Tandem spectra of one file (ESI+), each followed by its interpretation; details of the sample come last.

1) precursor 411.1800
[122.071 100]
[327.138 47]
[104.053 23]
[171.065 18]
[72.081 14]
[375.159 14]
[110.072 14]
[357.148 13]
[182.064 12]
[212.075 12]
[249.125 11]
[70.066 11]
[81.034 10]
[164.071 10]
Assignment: Mass differences fit 2 H2O to 375.159, 3 H2O to 357.148. Small ions: 171.065 C8H11O4+, 122.071 C6H8N3+, 110.072 C5H8N3+, 81.034 C5H5O+, 72.081 C4H10N+, 70.066 C4H8N+. Retention time: 37 s.

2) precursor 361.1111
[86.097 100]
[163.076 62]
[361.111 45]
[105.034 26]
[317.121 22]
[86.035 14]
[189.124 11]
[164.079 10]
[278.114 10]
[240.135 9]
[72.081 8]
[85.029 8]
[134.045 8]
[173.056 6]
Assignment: Mass differences fit CO2 to 317.121. Small ions: 173.056 C6H9N2O4+, 86.097 C5H12N+, 85.029 C4H5O2+, 72.081 C4H10N+. Commonly read as 86.097 (leucine or isoleucine immonium), though other structures fit. Retention time: 40 s.

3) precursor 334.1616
[86.097 100] <C5H12N+>
[149.060 72] <C9H9O2+>
[150.063 59]
[137.060 49] <C8H9O2+>
[85.029 40] <C4H5O2+>
[136.076 35] <C8H10NO+>
[132.102 34] <C6H14NO2+>
[175.071 31] <C6H11N2O4+>
[130.050 31] <C5H8NO3+>
[129.066 30] <C5H9N2O2+>
[202.070 29]
[203.066 28] <C7H11N2O5+>
[243.135 27] <C11H19N2O4+ (loss of C2H5NO3)>
[157.061 26] <C6H9N2O3+>
Assignment: Best ion formula, uncertain: C13H24N3O7+. Retention time: 42 s.
Chance of each structure for C13H23N3O7 [M+H]+: Ser-Asp-Leu, CC(C)CC(NC(=O)C(CC(=O)O)NC(=O)C(N)CO)C(=O)O (0.07) | Ile-Asp-Ser, CCC(C)C(N)C(=O)NC(CC(=O)O)C(=O)NC(CO)C(=O)O (0.04) | Ser-Asp-Ile, CCC(C)C(NC(=O)C(CC(=O)O)NC(=O)C(N)CO)C(=O)O (0.03) | none of these (0.86)

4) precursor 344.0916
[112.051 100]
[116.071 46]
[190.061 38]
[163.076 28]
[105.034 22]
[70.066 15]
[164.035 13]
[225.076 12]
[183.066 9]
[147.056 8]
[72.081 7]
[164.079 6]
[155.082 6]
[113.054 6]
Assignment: Candidate ion formulas, none certain: C13H18N3O6S+, score 0.80. If right, neutral C13H17N3O6S, [M+H]+. Under C13H18N3O6S+: main product ions: 225.076 C11H13O5+, 190.061 C9H8N3O2+, 183.066 C9H11O4+, 164.035 C8H6NO3+, 163.076 C10H11O2+, 155.082 C7H11N2O2+, 147.056 C8H7N2O+, 116.071 C5H10NO2+, 112.051 C4H6N3O+, 105.034 C7H5O+, 72.081 C4H10N+, 70.066 C4H8N+. Retention time: 46 s.

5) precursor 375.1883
[86.097 100] <C5H12N+>
[133.061 44] <C4H9N2O3+>
[132.102 35] <C6H14NO2+>
[72.081 29] <C4H10N+>
[167.081 27] <C8H11N2O2+>
[244.093 26] <C9H14N3O5+>
[84.045 24] <C4H6NO+>
[165.055 22] <C9H9O3+>
[129.066 19] <C5H9N2O2+>
[229.065 18]
[183.065 17] <C9H11O4+>
[201.123 15] <C9H17N2O3+>
[130.050 14] <C5H8NO3+>
[134.045 14] <C4H8NO4+>
Assignment: Best ion formula, uncertain: C15H27N4O7+. Another ion of the same compound would help confirm this. Retention time: 52 s.

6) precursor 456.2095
[70.066 100] <C4H8N+>
[203.103 71] <C8H15N2O4+>
[229.155 60] <C11H21N2O3+>
[116.071 60] <C5H10NO2+>
[229.119 56] <C10H17N2O4+>
[183.113 55] <C9H15N2O2+>
[86.097 30] <C5H12N+>
[197.092 26] <C9H13N2O3+>
[72.081 20] <C4H10N+>
[118.086 19] <C5H12NO2+>
[162.055 17] <C9H8NO2+>
[84.045 12] <C4H6NO+>
[127.087 10] <C6H11N2O+>
[155.082 6] <C7H11N2O2+>
Assignment: Likely formula C19H29N5O8 ([M+H]+, ion C19H30N5O8+). Retention time: 56 s.

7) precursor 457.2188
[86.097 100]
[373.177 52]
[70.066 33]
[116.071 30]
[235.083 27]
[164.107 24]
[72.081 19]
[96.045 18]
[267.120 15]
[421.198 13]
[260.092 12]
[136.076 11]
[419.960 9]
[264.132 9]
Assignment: Mass differences fit 2 H2O to 421.198. Small ions: 164.107 C10H14NO+, 136.076 C8H10NO+, 116.071 C5H10NO2+, 96.045 C5H6NO+, 86.097 C5H12N+, 72.081 C4H10N+, 70.066 C4H8N+. Commonly read as 86.097 (leucine or isoleucine immonium), 70.066 (proline immonium), though other structures fit. Retention time: 66 s.

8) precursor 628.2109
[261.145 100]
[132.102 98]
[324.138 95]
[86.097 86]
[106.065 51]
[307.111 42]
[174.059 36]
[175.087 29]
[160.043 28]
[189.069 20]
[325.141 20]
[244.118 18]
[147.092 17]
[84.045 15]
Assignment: Small ions: 147.092 C9H11N2+, 132.102 C6H14NO2+, 106.065 C7H8N+, 86.097 C5H12N+, 84.045 C4H6NO+. Commonly read as 86.097 (leucine or isoleucine immonium), though other structures fit. Retention time: 69 s.

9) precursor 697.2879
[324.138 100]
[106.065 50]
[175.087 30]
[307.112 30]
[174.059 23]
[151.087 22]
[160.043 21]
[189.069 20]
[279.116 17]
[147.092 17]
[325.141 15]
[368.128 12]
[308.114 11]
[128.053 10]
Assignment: Small ions: 151.087 C8H11N2O+, 147.092 C9H11N2+, 106.065 C7H8N+. Retention time: 71 s.

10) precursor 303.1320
[303.132 100] <C14H20N2NaO4+ precursor>
[86.097 61] <C5H12N+>
[157.134 45] <C8H17N2O+>
[111.117 17] <C8H15+>
[84.081 16] <C5H10N+>
[90.977 15]
[185.129 12] <C9H17N2O2+>
[72.081 10] <C4H10N+>
[215.139 9] <C10H19N2O3+ (loss of C4HNaO)>
[163.076 9] <C10H11O2+>
[286.176 7]
[105.034 7] <C7H5O+>
[69.070 6] <C5H9+>
[144.081 6] <C10H10N+>
Assignment: Tentatively COc1cc(C=CC(=O)NCC(O)CCN)ccc1O or a related isomer (C14H20N2O4, [M+Na]+). Another ion of the same compound would help confirm this. Retention time: 92 s.

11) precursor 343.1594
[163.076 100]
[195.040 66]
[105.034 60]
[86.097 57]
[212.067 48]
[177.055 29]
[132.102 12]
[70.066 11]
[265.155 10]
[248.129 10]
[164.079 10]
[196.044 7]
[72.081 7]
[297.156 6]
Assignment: Candidate ion formulas, none certain: C12H24N4NaO6+, score 0.14. Small ions: 132.102 C6H14NO2+, 86.097 C5H12N+, 72.081 C4H10N+, 70.066 C4H8N+. Commonly read as 86.097 (leucine or isoleucine immonium), though other structures fit. Retention time: 93 s.

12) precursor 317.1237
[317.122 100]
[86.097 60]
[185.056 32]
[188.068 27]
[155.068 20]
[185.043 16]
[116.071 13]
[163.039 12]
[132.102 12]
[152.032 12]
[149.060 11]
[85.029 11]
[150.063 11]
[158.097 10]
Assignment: Small ions: 158.097 C11H12N+, 132.102 C6H14NO2+, 116.071 C5H10NO2+, 86.097 C5H12N+, 85.029 C4H5O2+. Commonly read as 86.097 (leucine or isoleucine immonium), though other structures fit. Retention time: 98 s.

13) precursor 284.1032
[284.103 100] <C15H14N3O3+ precursor>
[224.082 30] <C13H10N3O+ (loss of C2H4O2)>
[111.055 20] <C5H7N2O+>
[160.076 15] <C10H10NO+>
[95.061 10] <C5H7N2+>
[238.098 10] <C14H12N3O+ (loss of CH2O2)>
[146.060 9] <C9H8NO+>
[204.066 8] <C11H10NO3+ (loss of C4H4N2)>
[163.076 8] <C10H11O2+>
[137.060 6] <C8H9O2+>
[70.065 5] <C4H8N+>
[225.089 5] <C13H11N3O+•>
[106.050 5] <C3H8NO3+>
[172.076 5] <C11H10NO+>
Assignment: Likely formula C15H13N3O3 ([M+H]+, ion C15H14N3O3+). A better scan would help confirm this. Retention time: 103 s.

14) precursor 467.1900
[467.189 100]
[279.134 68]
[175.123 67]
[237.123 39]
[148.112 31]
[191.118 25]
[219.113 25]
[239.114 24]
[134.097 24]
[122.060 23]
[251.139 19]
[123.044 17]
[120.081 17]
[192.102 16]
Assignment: Small ions: 148.112 C10H14N+, 134.097 C9H12N+, 123.044 C7H7O2+, 122.060 C7H8NO+, 120.081 C8H10N+. Commonly read as 120.081 (phenylalanine immonium), though other structures fit. Retention time: 106 s.

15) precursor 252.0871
[147.044 100] <C9H7O2+>
[162.055 26] <C9H8NO2+ (loss of C3H6O3)>
[208.061 10] <C10H10NO4+ (loss of C2H4O)>
[148.048 10]
[190.050 8] <C10H8NO3+ (loss of C2H6O2)>
[206.118 5]
[119.049 4] <C8H7O+>
[197.117 2]
[146.097 2]
[86.097 2]
[252.086 2] <C12H14NO5+ precursor>
[192.102 2]
[163.075 1]
[234.160 1]
Assignment: Likely formula C12H13NO5 ([M+H]+, ion C12H14NO5+). Retention time: 111 s.
Chance of each structure for C12H13NO5 [M+H]+: Hypoxyloamide, CC(O)C1(C(N)=O)CC(=O)Oc2ccc(O)cc21 (0.10) | O=C(C=Cc1ccc(O)cc1)NCC(O)C(=O)O (0.08) | none of these (0.82)

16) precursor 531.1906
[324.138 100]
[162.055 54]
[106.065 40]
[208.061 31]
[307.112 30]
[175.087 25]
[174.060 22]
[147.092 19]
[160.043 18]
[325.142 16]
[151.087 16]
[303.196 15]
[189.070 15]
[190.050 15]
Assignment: Small ions: 151.087 C8H11N2O+, 147.092 C9H11N2+, 106.065 C7H8N+. Retention time: 114 s.

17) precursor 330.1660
[149.060 100] <C9H9O2+>
[86.097 88] <C5H12N+>
[199.072 50] <C8H11N2O4+>
[181.061 19] <C8H9N2O3+>
[132.102 15] <C6H14NO2+>
[151.039 10] <C8H7O3+>
[125.035 8] <C5H5N2O2+>
[116.071 7] <C5H10NO2+>
[105.034 7] <C7H5O+>
[70.066 6] <C4H8N+>
[173.129 5] <C8H17N2O2+>
[200.075 4]
[87.100 4]
[187.145 4]
Assignment: Best ion formula, uncertain: C14H24N3O6+. Retention time: 114 s.

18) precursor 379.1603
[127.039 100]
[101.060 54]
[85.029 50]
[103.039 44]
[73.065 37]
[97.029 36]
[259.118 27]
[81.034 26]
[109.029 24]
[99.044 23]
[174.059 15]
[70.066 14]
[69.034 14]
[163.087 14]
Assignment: Small ions: 127.039 C6H7O3+, 109.029 C6H5O2+, 103.039 C4H7O3+, 101.060 C5H9O2+, 99.044 C5H7O2+, 97.029 C5H5O2+, 85.029 C4H5O2+, 81.034 C5H5O+, 73.065 C4H9O+, 70.066 C4H8N+, 69.034 C4H5O+. Retention time: 116 s.

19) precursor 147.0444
[147.044 100] <C9H7O2+ precursor>
[119.049 94] <C8H7O+ (loss of CO)>
[91.054 26] <C7H7+ (loss of C2O2)>
[105.034 10] <C7H5O+ (loss of C2H2O)>
[120.053 8]
[123.965 7]
[84.045 5]
[130.050 3]
[118.065 2]
[84.081 2]
[102.055 2]
[92.058 2]
[119.086 1]
[105.954 1]
Assignment: Composition C9H7O2+; not identified further. A better scan would help confirm this. Retention time: 128 s.

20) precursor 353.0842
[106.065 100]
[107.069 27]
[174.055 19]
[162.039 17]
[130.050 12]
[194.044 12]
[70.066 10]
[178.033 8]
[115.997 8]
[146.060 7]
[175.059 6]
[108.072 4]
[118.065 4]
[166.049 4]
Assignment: Small ions: 130.050 C5H8NO3+, 106.065 C7H8N+, 70.066 C4H8N+. Retention time: 128 s.

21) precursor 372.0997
[197.092 100] <C9H13N2O3+>
[72.081 92] <C4H10N+>
[116.071 62] <C5H10NO2+>
[182.025 62]
[196.037 56] <C10H7NNaO2+>
[118.087 36] <C5H12NO2+>
[129.103 34] <C6H13N2O+>
[105.034 33] <C7H5O+>
[179.071 33] <C10H11O3+>
[175.108 30] <C7H15N2O3+>
[127.087 25] <C6H11N2O+>
[70.066 24] <C4H8N+>
[254.114 23] <C11H16N3O4+>
[86.097 17] <C5H12N+>
Assignment: [M+Na]+ of C16H19N3O4S; probably Ampicillin, CC1(C)SC2C(NC(=O)C(N)c3ccccc3)C(=O)N2C1C(=O)O or a near isomer. A better scan would help confirm this. Retention time: 129 s.
Chance of each structure for C16H19N3O4S [M+Na]+: Ampicillin, CC1(C)SC2C(NC(=O)C(N)c3ccccc3)C(=O)N2C1C(=O)O (0.74) | CC1(C(=O)O)CSC2C(NC(=O)C(N)c3ccccc3)C(=O)N2C1 (0.03) | none of these (0.23)

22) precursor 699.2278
[106.065 100] <C7H8N+>
[152.057 63]
[162.055 61] <C9H8NO2+>
[147.044 54]
[177.055 48]
[70.066 31] <C4H8N+>
[160.043 29] <C6H10NO2S+>
[116.071 23] <C5H10NO2+>
[213.124 22] <C10H17N2O3+>
[188.034 20]
[209.154 19]
[192.048 18] <C10H10NOS+>
[174.056 17] <C10H8NO2+>
[85.029 17] <C4H5O2+>
Assignment: [M+H]+ of C32H38N6O8S2; probably CC1(C)SC(C(NC(=O)C(N)c2ccccc2)C(=O)NC(C(=O)NC2C(=O)N3C2SC(C)(C)C3C(=O)O)c2ccccc2)NC1C(=O)O or a near isomer. Retention time: 129 s.
Chance of each structure for C32H38N6O8S2 [M+H]+: CC1(C)SC(C(NC(=O)C(N)c2ccccc2)C(=O)NC(C(=O)NC2C(=O)N3C2SC(C)(C)C3C(=O)O)c2ccccc2)NC1C(=O)O (0.73) | none of these (0.27)

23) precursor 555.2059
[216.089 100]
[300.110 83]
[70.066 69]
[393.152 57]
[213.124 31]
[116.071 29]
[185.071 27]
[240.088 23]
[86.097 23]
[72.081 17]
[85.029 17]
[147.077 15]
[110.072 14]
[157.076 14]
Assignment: Candidate ion formulas, none certain: C22H31N6O11+, score 0.15. Mass differences fit C6H10O5 to 393.152. Small ions: 157.076 C10H9N2+, 147.077 C5H11N2O3+, 116.071 C5H10NO2+, 110.072 C5H8N3+, 86.097 C5H12N+, 85.029 C4H5O2+, 72.081 C4H10N+, 70.066 C4H8N+. Commonly read as 86.097 (leucine or isoleucine immonium), 70.066 (proline immonium), though other structures fit. Retention time: 131 s.

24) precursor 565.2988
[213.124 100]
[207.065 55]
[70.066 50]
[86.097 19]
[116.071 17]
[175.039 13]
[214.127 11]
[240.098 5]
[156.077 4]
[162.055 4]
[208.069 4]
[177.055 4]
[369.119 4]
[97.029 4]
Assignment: Small ions: 116.071 C5H10NO2+, 86.097 C5H12N+, 70.066 C4H8N+. Commonly read as 86.097 (leucine or isoleucine immonium), 70.066 (proline immonium), though other structures fit. Retention time: 137 s.

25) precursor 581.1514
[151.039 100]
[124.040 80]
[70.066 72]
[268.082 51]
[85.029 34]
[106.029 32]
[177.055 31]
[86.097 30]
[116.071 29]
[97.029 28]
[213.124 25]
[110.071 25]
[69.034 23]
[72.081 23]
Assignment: Small ions: 124.040 C6H6NO2+, 116.071 C5H10NO2+, 110.071 C5H8N3+, 97.029 C5H5O2+, 86.097 C5H12N+, 85.029 C4H5O2+, 72.081 C4H10N+, 70.066 C4H8N+, 69.034 C4H5O+. Commonly read as 110.071 (histidine immonium), 86.097 (leucine or isoleucine immonium), 70.066 (proline immonium), though other structures fit. Retention time: 142 s.

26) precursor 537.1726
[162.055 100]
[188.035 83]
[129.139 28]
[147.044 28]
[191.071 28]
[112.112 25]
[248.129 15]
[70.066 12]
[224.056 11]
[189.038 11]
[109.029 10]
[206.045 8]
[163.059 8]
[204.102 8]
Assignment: Candidate ion formulas, none certain: C24H29N2O12+, score 0.72. Under C24H29N2O12+: fragment formulas: 248.129 C14H18NO3+, 224.056 C10H10NO5+, 206.045 C10H8NO4+, 204.102 C12H14NO2+, 191.071 C11H11O3+, 188.035 C10H6NO3+, 162.055 C9H8NO2+, 147.044 C9H7O2+, 129.139 C7H17N2+, 112.112 C7H14N+, 109.029 C6H5O2+, 70.066 C4H8N+. Retention time: 144 s.

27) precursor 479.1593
[106.065 100] <C7H8N+>
[209.081 69] <C11H13O4+>
[86.097 36] <C5H12N+>
[128.071 31] <C6H10NO2+>
[116.071 31] <C5H10NO2+>
[160.043 30] <C6H10NO2S+>
[177.055 27] <C10H9O3+>
[149.060 24] <C9H9O2+>
[70.066 24] <C4H8N+>
[396.192 21]
[120.081 21] <C8H10N+>
[72.081 21] <C4H10N+>
[181.086 20] <C10H13O3+>
[121.065 16] <C8H9O+>
Assignment: Likely formula C21H26N4O7S ([M+H]+, ion C21H27N4O7S+). Class: Peptidomimetics. A better scan would help confirm this. Retention time: 152 s.
Chance of each structure: CC1(C)SC2C(NC(=O)C(NC(=O)CCC(N)C(=O)O)c3ccccc3)C(=O)N2C1C(=O)O as [M+H]+ (in silico) (0.16) | Lenampicillin, Cc1oc(=O)oc1COC(=O)C1N2C(=O)C(NC(=O)C(N)c3ccccc3)C2SC1(C)C as [M+NH4]+ (0.06) | none of these (0.78)

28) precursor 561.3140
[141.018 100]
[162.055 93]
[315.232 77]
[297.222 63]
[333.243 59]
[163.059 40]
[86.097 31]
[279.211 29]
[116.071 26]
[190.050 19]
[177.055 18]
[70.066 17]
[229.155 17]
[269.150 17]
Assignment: Small ions: 141.018 C6H5O4+, 116.071 C5H10NO2+, 86.097 C5H12N+, 70.066 C4H8N+. Commonly read as 86.097 (leucine or isoleucine immonium), 70.066 (proline immonium), though other structures fit. Retention time: 160 s.

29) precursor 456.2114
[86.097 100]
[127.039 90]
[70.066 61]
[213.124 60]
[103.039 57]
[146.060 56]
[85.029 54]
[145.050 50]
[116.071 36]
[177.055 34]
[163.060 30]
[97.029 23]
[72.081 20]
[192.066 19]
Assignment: Candidate ion formulas, none certain: C22H31N3NaO6+, score 0.15. Small ions: 163.060 C6H11O5+, 145.050 C6H9O4+, 127.039 C6H7O3+, 116.071 C5H10NO2+, 103.039 C4H7O3+, 97.029 C5H5O2+, 86.097 C5H12N+, 85.029 C4H5O2+, 72.081 C4H10N+, 70.066 C4H8N+. Commonly read as 163.060 (hexose oxonium), 86.097 (leucine or isoleucine immonium), 70.066 (proline immonium), though other structures fit. Retention time: 160 s.

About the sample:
Organism: Mus musculus
Acquired on: Q Exactive
Method: C18 positive mode DDA Q Exactive
Material: feces
Dataset: Maternal Infant Mouse Antibiotics
